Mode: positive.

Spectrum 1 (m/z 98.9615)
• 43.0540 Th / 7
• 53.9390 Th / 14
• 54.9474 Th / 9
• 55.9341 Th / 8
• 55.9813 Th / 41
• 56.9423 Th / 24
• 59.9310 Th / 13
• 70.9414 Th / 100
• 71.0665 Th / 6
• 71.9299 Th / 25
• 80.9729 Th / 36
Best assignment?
Reads as inorganic or metal-containing ion. Estimated probability 0.80.

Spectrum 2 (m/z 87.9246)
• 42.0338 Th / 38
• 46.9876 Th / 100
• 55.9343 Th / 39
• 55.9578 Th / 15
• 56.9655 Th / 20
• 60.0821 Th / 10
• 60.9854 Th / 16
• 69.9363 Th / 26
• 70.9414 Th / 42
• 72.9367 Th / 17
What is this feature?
Reads as inorganic or metal-containing ion. Estimated probability 0.80.

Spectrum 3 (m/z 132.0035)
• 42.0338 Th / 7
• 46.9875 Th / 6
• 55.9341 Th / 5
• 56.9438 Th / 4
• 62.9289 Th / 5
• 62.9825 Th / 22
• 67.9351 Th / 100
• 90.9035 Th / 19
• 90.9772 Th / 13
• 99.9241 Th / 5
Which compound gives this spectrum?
Reads as inorganic or metal-containing ion. Estimated probability 0.80.

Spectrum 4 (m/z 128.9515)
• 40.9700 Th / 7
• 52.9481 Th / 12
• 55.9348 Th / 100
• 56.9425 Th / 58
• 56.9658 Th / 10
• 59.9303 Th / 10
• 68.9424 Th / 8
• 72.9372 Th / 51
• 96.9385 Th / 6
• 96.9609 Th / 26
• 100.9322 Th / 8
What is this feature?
Reads as inorganic or metal-containing ion. Estimated probability 0.80.

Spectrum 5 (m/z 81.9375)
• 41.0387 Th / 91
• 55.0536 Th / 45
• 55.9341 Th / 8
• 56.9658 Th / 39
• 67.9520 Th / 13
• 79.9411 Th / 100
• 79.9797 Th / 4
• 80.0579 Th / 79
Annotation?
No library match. No confident formula.

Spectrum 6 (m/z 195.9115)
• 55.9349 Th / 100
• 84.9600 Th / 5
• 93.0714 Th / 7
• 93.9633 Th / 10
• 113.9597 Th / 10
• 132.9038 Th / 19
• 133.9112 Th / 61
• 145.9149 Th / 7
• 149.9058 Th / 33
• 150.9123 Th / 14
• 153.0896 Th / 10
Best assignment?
Reads as inorganic or metal-containing ion. Estimated probability 0.80.

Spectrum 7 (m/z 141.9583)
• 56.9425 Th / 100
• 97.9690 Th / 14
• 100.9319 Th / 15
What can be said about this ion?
Reads as inorganic or metal-containing ion. Estimated probability 0.80.

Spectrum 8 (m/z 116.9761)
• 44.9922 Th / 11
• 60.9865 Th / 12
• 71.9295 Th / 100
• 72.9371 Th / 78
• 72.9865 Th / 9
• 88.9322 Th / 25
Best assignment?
Reads as inorganic or metal-containing ion. Estimated probability 0.80.

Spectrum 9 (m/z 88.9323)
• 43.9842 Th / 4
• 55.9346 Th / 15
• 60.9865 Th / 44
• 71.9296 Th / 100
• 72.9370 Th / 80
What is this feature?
Reads as inorganic or metal-containing ion. Estimated probability 0.80.

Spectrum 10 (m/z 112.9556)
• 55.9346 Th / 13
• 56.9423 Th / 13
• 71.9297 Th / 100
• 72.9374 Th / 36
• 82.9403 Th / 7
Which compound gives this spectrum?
Reads as inorganic or metal-containing ion. Estimated probability 0.80.

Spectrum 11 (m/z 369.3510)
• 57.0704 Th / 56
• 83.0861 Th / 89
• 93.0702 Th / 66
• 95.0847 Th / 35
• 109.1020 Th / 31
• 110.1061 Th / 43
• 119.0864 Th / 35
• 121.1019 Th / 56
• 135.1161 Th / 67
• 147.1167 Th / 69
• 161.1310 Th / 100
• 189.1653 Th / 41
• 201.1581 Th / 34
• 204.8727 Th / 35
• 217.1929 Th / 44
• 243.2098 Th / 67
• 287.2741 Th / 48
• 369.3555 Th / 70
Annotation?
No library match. No confident formula. Fragments with one fitting formula: 147.1167 C11H15+, 135.1161 C10H15+, 121.1019 C9H13+, 95.0847 C7H11+, 93.0702 C7H9+, 83.0861 C6H11+, 57.0704 C4H9+.

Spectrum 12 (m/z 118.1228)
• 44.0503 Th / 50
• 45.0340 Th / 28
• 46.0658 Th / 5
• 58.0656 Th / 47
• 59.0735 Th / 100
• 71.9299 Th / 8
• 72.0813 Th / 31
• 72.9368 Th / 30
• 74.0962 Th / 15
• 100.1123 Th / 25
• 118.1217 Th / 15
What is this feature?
[M+H]+ of C6H15NO, probably N,N-Diethylethanolamine, CCN(CC)CCO. Estimated probability 0.83.
Peaks:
  118.1217 C6H16NO+ (precursor)
  100.1123 C6H14N+
  74.0962 C4H12N+
  72.0813 C4H10N+
  58.0656 C3H8N+
  46.0658 C2H8N+
  45.0340 C2H5O+
  44.0503 C2H6N+
Chance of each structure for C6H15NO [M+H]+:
  0.83 N,N-Diethylethanolamine, CCN(CC)CCO
  0.17 something else

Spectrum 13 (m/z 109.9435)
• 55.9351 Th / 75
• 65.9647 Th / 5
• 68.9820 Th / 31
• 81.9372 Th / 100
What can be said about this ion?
Reads as inorganic or metal-containing ion. Estimated probability 0.80.

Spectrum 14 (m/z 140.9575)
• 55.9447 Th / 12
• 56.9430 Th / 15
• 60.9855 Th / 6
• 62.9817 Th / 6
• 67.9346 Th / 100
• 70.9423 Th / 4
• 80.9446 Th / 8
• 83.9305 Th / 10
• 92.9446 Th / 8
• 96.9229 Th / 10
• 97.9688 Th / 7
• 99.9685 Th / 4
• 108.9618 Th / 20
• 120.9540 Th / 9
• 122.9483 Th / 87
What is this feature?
Reads as inorganic or metal-containing ion. Estimated probability 0.80.

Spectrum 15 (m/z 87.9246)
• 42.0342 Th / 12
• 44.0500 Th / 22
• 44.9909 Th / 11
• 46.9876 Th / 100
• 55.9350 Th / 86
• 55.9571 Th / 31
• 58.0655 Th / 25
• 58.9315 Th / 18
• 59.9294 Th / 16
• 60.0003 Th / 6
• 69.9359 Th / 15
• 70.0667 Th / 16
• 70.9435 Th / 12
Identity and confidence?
Reads as inorganic or metal-containing ion. Estimated probability 0.80.

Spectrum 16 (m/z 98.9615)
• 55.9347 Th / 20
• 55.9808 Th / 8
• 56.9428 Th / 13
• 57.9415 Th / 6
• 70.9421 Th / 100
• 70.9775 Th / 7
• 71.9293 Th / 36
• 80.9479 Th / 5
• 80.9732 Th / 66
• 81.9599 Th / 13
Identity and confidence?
Reads as inorganic or metal-containing ion. Estimated probability 0.80.

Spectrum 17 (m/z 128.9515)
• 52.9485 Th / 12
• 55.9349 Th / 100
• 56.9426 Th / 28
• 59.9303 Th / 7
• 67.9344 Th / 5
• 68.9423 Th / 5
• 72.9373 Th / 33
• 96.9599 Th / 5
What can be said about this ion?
Reads as inorganic or metal-containing ion. Estimated probability 0.80.

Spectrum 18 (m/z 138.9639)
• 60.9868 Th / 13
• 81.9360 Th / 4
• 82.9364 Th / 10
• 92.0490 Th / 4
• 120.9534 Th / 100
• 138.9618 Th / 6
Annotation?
Reads as inorganic or metal-containing ion. Estimated probability 0.80.

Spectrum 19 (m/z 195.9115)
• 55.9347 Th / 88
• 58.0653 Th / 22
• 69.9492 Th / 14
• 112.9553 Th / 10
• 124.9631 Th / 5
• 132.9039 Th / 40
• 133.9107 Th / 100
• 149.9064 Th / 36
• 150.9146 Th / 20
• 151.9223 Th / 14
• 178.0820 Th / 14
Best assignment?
Reads as inorganic or metal-containing ion. Estimated probability 0.80.

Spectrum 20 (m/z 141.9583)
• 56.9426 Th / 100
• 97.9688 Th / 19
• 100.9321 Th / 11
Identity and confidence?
Reads as inorganic or metal-containing ion. Estimated probability 0.80.

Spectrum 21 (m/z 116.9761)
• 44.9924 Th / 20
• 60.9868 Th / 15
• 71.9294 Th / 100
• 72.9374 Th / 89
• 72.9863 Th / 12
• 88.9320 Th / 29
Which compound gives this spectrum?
Reads as inorganic or metal-containing ion. Estimated probability 0.80.

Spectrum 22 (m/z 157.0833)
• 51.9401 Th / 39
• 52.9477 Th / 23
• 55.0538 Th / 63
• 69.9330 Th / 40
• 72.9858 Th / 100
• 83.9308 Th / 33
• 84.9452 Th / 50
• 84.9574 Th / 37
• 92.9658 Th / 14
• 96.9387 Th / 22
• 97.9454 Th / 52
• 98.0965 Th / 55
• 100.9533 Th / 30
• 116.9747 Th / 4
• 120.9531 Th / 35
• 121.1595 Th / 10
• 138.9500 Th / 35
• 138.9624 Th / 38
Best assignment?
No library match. No confident formula.

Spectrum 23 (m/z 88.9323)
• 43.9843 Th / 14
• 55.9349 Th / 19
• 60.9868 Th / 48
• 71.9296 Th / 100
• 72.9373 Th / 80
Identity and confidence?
Reads as inorganic or metal-containing ion. Estimated probability 0.80.

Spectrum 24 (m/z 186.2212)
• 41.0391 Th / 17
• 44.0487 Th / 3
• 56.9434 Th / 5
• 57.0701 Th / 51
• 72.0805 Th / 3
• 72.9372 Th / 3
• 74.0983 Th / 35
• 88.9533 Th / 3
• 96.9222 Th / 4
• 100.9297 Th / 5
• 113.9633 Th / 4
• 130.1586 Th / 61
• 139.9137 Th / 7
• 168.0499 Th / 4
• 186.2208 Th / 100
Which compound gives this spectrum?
Ion formula probably C12H28N+. The call may need more than this one scan. Estimated probability 0.84.
Peaks:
  186.2208 C12H28N+ (precursor)
  130.1586 C8H20N+
  72.0805 C4H10N+
  57.0701 C4H9+
  44.0487 C2H6N+
  41.0391 C3H5+

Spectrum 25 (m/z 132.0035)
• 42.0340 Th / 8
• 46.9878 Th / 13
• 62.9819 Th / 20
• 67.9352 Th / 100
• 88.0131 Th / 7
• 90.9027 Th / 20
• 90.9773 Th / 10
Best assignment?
Reads as inorganic or metal-containing ion. Estimated probability 0.80.

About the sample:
Organism: Homo sapiens
Mass spectrometer: 6545 Q-TOF LC/MS
Study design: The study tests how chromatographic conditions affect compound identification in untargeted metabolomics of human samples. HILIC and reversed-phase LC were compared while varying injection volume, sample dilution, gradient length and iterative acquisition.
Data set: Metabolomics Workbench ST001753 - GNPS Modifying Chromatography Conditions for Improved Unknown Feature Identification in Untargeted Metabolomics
Tags: GNPS
Repository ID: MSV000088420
